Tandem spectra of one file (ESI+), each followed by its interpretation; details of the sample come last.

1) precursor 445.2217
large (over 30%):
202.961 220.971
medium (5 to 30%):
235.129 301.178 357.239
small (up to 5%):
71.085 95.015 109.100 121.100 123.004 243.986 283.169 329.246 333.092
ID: Likely Docusate, CCCCC(CC)COC(=O)CC(C(=O)OCC(CC)CCCC)S(=O)(=O)O (C20H38O7S, [M+Na]+). Class: Fatty Acyls. Estimated probability 0.88. tR 10.8 min.
Chance of each structure for C20H38O7S [M+Na]+: Docusate, CCCCC(CC)COC(=O)CC(C(=O)OCC(CC)CCCC)S(=O)(=O)O (88%) | other (12%)

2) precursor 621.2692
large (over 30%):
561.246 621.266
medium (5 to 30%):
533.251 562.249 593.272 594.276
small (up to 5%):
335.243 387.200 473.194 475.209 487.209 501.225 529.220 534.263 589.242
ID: Losses from the precursor: CO to 593.272, C2H4O2 to 561.246. Peaks explained: 593.272 C35H37N4O5+, 561.246 C34H33N4O4+. Ion C36H37N4O6+, likely [M+H]+ of C36H36N4O6; structure open. Class: Tetrapyrroles and derivatives. Estimated probability 0.79. tR 10.7 min.

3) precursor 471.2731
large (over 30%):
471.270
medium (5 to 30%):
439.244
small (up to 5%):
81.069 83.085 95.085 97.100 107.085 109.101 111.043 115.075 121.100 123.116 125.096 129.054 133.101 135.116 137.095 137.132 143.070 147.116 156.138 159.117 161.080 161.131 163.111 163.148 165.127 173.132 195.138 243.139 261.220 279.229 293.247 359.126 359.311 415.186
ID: Losses from the precursor: CH4O to 439.244. Assigned ions: 439.244 C27H35O5+, 279.229 C18H31O2+. Ion formula probably C28H39O6+. Estimated probability 0.58. tR 10.6 min.
Chance of each structure for C28H38O6 [M+H]+: methyl lucidenate F, COC(=O)CCC(C)C1CC(=O)C2(C)C3=C(C(=O)CC12C)C1(C)CCC(=O)C(C)(C)C1CC3=O (27%) | other (73%)

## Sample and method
Source given for the study: environmental samples
Acquired on: LTQ Orbitrap Elite
Sample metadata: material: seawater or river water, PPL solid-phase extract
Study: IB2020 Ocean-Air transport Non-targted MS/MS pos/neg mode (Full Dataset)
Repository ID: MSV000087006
